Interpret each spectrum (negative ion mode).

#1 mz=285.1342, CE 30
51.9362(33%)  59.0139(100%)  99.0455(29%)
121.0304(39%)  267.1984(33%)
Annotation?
Ion formula probably C14H21O6-. Confidence 0.71. The spectrum may be mixed. It comes off at 27.7 min.
Fragment ions: 59.0139: C2H3O2- | 99.0455: C5H7O2- | 121.0304: C7H5O2-

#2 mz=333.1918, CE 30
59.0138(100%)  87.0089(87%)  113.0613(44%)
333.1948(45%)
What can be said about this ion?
Ion formula probably C16H29O7-. Confidence 0.69. The spectrum may be mixed. It comes off at 27.7 min.
Fragment ions: 59.0138: C2H3O2- | 87.0089: C3H3O3- | 113.0613: C6H9O2- | 333.1948: precursor

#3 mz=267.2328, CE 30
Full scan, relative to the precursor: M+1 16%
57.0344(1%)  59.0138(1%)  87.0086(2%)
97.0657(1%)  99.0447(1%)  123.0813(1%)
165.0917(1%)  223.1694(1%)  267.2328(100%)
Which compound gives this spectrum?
C17H31O2-; most likely C17H32O2 as [M-H]-. No structure assigned. Confidence 0.84. It comes off at 27.7 min.
Fragment ions: 57.0344: C3H5O- | 59.0138: C2H3O2- | 97.0657: C6H9O- | 99.0447: C5H7O2- | 123.0813: C8H11O- | 223.1694: C14H23O2- (C3H8 lost) | 267.2328: precursor

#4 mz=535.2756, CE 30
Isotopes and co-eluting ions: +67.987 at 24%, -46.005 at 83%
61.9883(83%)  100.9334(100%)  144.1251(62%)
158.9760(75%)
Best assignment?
Ion formula probably C25H43O12-. Another ion of the same compound would help confirm this. Much of the strong signal is not assigned to this ion. It comes off at 27.7 min.

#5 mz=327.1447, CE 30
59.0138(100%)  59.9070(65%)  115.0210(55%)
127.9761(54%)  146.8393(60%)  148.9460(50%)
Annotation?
Ion formula probably C16H23O7-. This scan alone may not settle the call. Much of the strong signal is not assigned to this ion. The spectrum may be mixed. It comes off at 27.7 min.

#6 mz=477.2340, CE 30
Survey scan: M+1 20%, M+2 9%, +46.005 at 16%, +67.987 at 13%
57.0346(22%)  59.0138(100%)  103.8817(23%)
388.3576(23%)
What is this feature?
Composition C22H37O11-; not identified further. This scan alone may not settle the call. Confidence 0.90. It comes off at 27.7 min.
Fragment ions: 57.0346: C3H5O- | 59.0138: C2H3O2-

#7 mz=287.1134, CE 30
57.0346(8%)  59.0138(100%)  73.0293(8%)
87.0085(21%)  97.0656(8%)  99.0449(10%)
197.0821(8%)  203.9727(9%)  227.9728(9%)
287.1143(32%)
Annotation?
Ion formula probably C13H19O7-. Confidence 0.88. The spectrum may be mixed. It comes off at 27.7 min.
Fragment ions: 57.0346: C3H5O- | 59.0138: C2H3O2- | 73.0293: C3H5O2- | 87.0085: C3H3O3- | 97.0656: C6H9O- | 99.0449: C5H7O2- | 197.0821: C10H13O4- (C3H6O3 lost) | 287.1143: precursor

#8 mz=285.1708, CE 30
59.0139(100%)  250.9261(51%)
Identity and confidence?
Ion formula probably C15H25O5-. This scan alone may not settle the call. Confidence 0.89. The spectrum may be mixed. It comes off at 27.7 min.
Candidates for C15H26O5 [M-H]-, with the chance of each: 3,7-dihydroxy-4,4,6,8-tetramethyl-5-oxoundec-9-enoic acid, CC=CC(C)C(O)C(C)C(=O)C(C)(C)C(O)CC(=O)O 7% | 3,7-dihydroxy-4,4,6,8-tetramethyl-5-oxoundec-10-enoic acid, C=CCC(C)C(O)C(C)C(=O)C(C)(C)C(O)CC(=O)O 3% | something else 90%
Fragment ions: 59.0139: C2H3O2-

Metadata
Sample origin: Caenorhabditis elegans
MS platform: Thermo Orbitrap ID-X Tribrid
Method: negative mode lipidomics, C18
Material: whole worms (day 1 adults)
Time: day 1 adult
Genotype: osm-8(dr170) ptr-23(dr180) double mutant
Medium: NGM plates with OP50, 51 mM NaCl
Sample: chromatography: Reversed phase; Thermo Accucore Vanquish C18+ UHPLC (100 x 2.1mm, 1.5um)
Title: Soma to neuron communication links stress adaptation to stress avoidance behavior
